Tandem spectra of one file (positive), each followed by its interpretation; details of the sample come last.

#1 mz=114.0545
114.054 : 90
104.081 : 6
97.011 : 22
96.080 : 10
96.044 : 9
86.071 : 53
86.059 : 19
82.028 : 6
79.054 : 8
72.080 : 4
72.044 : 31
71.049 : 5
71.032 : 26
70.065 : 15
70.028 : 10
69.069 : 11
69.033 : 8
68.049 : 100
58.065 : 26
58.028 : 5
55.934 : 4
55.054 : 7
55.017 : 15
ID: Ion C5H8NO2+, likely [M+H]+ of C5H7NO2; structure open. RT = 1.4 min.
Peak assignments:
  m/z 55.017 C3H3O+
  m/z 55.054 C4H7+
  m/z 58.028 C2H4NO+
  m/z 58.065 C3H8N+
  m/z 68.049 C4H6N+
  m/z 69.033 C4H5O+
  m/z 70.028 C3H4NO+
  m/z 70.065 C4H8N+
  m/z 71.049 C4H7O+
  m/z 72.044 C3H6NO+
  m/z 82.028 C4H4NO+
  m/z 86.059 C4H8NO+
  m/z 96.044 C5H6NO+
  m/z 114.054 precursor

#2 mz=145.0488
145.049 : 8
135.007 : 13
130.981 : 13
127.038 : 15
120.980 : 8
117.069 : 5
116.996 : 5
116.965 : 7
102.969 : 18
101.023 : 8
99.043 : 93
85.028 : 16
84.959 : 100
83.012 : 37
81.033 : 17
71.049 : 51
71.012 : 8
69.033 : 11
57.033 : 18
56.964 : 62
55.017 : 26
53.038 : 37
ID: The ion is C6H9O4+. RT = 1.4 min.
Peak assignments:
  m/z 53.038 C4H5+
  m/z 55.017 C3H3O+
  m/z 57.033 C3H5O+
  m/z 69.033 C4H5O+
  m/z 71.012 C3H3O2+
  m/z 71.049 C4H7O+
  m/z 81.033 C5H5O+
  m/z 83.012 C4H3O2+
  m/z 85.028 C4H5O2+
  m/z 99.043 C5H7O2+
  m/z 101.023 C4H5O3+
  m/z 127.038 C6H7O3+
  m/z 145.049 precursor

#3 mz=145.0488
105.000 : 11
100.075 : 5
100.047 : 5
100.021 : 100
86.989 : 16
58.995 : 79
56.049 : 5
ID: Tentative composition C6H9O4+. A better scan would help confirm this. Much of the strong signal is not assigned to this ion. RT = 1.4 min

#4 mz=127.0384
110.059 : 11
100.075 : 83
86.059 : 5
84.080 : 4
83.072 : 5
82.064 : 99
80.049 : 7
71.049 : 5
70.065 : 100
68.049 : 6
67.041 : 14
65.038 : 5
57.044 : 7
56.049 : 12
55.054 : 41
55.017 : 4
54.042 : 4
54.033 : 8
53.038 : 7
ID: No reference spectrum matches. Formula: undetermined. By mass alone: 57.044 C2H5N2+, 55.054 C4H7+, 54.033 C3H4N+, 53.038 C4H5+. RT = 1.4 min

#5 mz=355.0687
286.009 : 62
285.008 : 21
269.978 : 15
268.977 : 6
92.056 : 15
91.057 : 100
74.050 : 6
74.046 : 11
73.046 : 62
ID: Reads as siloxane background ion. A better scan would help confirm this. RT = 1.5 min

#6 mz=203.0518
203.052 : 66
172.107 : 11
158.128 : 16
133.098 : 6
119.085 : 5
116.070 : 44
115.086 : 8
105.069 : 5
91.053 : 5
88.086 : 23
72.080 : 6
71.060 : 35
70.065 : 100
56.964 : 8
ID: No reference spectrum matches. Formula: undetermined. By mass alone: 105.069 C8H9+, 91.053 C7H7+, 71.060 C3H7N2+. RT = 1.5 min

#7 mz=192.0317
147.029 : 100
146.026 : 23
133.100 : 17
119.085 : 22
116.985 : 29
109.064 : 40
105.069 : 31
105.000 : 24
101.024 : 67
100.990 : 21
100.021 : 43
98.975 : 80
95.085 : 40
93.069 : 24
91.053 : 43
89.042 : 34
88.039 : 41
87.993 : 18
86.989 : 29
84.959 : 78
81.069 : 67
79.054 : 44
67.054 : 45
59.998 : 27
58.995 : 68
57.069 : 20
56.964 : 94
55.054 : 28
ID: Ion C6H10NO4S+, likely [M+H]+ of C6H9NO4S; structure open. RT = 1.5 min

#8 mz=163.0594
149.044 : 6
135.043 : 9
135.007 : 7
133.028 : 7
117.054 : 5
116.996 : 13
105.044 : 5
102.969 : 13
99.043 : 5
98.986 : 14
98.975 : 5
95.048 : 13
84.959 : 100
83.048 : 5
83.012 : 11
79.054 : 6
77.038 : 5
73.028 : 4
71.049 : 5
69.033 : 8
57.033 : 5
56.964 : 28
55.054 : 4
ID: Tentative composition C6H11O5+. Much of the strong signal is not assigned to this ion. RT = 1.5 min

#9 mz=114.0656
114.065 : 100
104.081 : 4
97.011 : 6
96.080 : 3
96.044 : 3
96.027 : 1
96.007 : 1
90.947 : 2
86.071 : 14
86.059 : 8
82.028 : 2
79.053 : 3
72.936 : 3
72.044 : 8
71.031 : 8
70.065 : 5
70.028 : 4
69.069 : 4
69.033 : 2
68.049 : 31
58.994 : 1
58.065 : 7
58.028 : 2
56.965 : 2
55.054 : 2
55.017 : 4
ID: Ion C4H8N3O+, likely [M+H]+ of C4H7N3O; structure open. RT = 1.5 min

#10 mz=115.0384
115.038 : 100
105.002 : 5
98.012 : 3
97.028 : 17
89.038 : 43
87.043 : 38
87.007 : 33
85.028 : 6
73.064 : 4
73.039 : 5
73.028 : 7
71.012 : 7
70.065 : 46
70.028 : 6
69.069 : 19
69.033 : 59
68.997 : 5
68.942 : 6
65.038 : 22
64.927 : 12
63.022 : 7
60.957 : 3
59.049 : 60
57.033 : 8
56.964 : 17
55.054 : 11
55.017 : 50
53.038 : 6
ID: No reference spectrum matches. Formula: undetermined. Mass differences fit CO to 87.043, C2H4 to 87.007, CH2O2 to 69.033, C2H4O2 to 55.017. By mass alone: 97.028 C5H5O2+, 87.043 C4H7O2+, 87.007 C3H3O3+, 85.028 C4H5O2+, 73.039 C2H5N2O+, 73.028 C3H5O2+, 71.012 C3H3O2+, 70.028 C3H4NO+, 69.033 C4H5O+, 65.038 C5H5+, 63.022 C5H3+, 59.049 C3H7O+, 57.033 C3H5O+, 55.054 C4H7+, 55.017 C3H3O+, 53.038 C4H5+. RT = 1.5 min

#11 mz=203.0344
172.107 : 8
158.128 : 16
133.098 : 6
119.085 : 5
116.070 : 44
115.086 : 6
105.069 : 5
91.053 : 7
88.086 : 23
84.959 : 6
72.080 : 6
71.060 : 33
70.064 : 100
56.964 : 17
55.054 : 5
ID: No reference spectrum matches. Formula: undetermined. RT = 1.5 min

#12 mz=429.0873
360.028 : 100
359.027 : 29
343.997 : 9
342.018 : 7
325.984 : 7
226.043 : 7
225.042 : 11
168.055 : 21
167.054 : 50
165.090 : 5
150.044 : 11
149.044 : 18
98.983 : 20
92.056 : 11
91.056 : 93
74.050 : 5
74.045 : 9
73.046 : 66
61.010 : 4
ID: Reads as siloxane background ion. A better scan would help confirm this. RT = 1.5 min

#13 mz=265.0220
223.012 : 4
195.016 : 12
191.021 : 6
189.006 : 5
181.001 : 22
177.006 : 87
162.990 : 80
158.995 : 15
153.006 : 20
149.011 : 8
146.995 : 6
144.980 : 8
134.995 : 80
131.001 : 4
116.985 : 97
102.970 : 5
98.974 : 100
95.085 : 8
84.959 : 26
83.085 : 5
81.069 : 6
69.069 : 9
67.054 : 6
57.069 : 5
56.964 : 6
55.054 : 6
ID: Probably not a sample metabolite as such: calcium adduct ion, CaC7H13O8+. A better scan would help confirm this. RT = 1.5 min

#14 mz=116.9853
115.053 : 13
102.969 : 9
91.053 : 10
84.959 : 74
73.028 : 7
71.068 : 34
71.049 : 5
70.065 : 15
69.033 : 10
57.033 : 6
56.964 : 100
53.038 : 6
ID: Probably not a sample metabolite as such: calcium adduct ion, CaC2H5O3+. RT = 1.5 min

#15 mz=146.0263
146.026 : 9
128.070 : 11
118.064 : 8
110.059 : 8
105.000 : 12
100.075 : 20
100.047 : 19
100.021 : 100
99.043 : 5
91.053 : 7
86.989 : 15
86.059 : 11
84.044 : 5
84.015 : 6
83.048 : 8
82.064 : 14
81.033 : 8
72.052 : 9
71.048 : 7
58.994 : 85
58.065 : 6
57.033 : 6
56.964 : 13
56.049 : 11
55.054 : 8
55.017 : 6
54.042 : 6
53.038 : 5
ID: Ion C5H8NO2S+, likely [M+H]+ of C5H7NO2S; structure open. Likely class: Carboxylic acids and derivatives. RT = 1.5 min.
Structure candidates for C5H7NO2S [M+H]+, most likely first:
  2-methyl-4,5-dihydro-1,3-thiazole-4-carboxylic acid, CC1=NC(C(=O)O)CS1: 0.30
  5-methyl-2H-1,3-thiazole-5-carboxylic acid, CC1(C(=O)O)C=NCS1: 0.05
  2-methyl-5H-1,3-thiazole-2-carboxylic acid, CC1(C(=O)O)N=CCS1: 0.04
  other: 0.61
Peak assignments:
  m/z 53.038 C4H5+
  m/z 55.017 C3H3O+
  m/z 55.054 C4H7+
  m/z 56.049 C3H6N+
  m/z 57.033 C3H5O+
  m/z 58.065 C3H8N+
  m/z 58.994 C2H3S+
  m/z 71.048 C4H7O+
  m/z 81.033 C5H5O+
  m/z 82.064 C5H8N+
  m/z 83.048 C5H7O+
  m/z 84.044 C4H6NO+
  m/z 86.059 C4H8NO+
  m/z 86.989 C3H3OS+
  m/z 99.043 C5H7O2+
  m/z 100.021 C4H6NS+
  m/z 105.000 C3H5O2S+
  m/z 146.026 precursor

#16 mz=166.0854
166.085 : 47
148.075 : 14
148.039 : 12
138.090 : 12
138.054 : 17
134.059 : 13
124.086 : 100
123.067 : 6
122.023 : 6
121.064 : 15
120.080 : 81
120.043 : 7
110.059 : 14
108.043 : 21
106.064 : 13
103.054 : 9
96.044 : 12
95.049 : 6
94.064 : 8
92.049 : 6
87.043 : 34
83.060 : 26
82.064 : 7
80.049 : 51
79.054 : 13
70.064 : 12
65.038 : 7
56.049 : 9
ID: Ion C9H12NO2+, likely [M+H]+ of C9H11NO2; structure open. RT = 1.5 min.
Structure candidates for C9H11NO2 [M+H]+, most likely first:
  Phenylalanine, NC(Cc1ccccc1)C(=O)O: 0.15
  prop-2-enyl 2-pyrrol-1-ylacetate, C=CCOC(=O)Cn1cccc1: 0.04
  other: 0.81
Peak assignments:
  m/z 56.049 C3H6N+
  m/z 65.038 C5H5+
  m/z 70.064 C4H8N+
  m/z 79.054 C6H7+
  m/z 80.049 C5H6N+
  m/z 82.064 C5H8N+
  m/z 87.043 C4H7O2+
  m/z 92.049 C6H6N+
  m/z 94.064 C6H8N+
  m/z 95.049 C6H7O+
  m/z 96.044 C5H6NO+
  m/z 103.054 C8H7+
  m/z 106.064 C7H8N+
  m/z 108.043 C6H6NO+
  m/z 110.059 C6H8NO+
  m/z 120.043 C7H6NO+
  m/z 120.080 C8H10N+
  m/z 121.064 C8H9O+
  m/z 122.023 C6H4NO2+
  m/z 134.059 C8H8NO+
  m/z 138.054 C7H8NO2+
  m/z 138.090 C8H12NO+
  m/z 148.075 C9H10NO+
  m/z 166.085 precursor

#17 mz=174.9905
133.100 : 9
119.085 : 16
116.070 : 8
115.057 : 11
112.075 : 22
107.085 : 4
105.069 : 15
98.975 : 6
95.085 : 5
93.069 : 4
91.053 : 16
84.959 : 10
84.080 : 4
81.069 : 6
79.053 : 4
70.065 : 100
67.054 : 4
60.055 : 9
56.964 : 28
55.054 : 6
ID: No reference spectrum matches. Formula: undetermined. RT = 1.5 min

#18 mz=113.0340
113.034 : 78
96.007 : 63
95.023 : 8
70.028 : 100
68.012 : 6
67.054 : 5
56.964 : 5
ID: [M+H]+ of C4H4N2O2; best candidate, uncertain: Uracil, O=c1cc[nH]c(=O)[nH]1. Likely class: Diazines. RT = 1.5 min.
Structure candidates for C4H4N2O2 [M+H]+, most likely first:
  Uracil, O=c1cc[nH]c(=O)[nH]1: 0.61
  other: 0.39
Peak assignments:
  m/z 68.012 C3H2NO+
  m/z 70.028 C3H4NO+
  m/z 95.023 C4H3N2O+
  m/z 96.007 C4H2NO2+
  m/z 113.034 precursor

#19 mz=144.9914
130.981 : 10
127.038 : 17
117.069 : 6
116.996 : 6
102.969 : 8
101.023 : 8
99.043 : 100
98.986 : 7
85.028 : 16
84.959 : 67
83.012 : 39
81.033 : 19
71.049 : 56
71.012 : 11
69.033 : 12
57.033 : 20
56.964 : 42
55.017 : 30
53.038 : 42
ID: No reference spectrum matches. Formula: undetermined. By mass alone: 83.012 C4H3O2+, 71.012 C3H3O2+. RT = 1.5 min

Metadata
Source: Homo sapiens
MS platform: Orbitrap Fusion Lumos
Material: plasma (NIST RM 8231 suite)
Group: suite 1 material A
Extract: cold ethanol protein precipitation
Method: C18 HSS T3, positive mode
Title: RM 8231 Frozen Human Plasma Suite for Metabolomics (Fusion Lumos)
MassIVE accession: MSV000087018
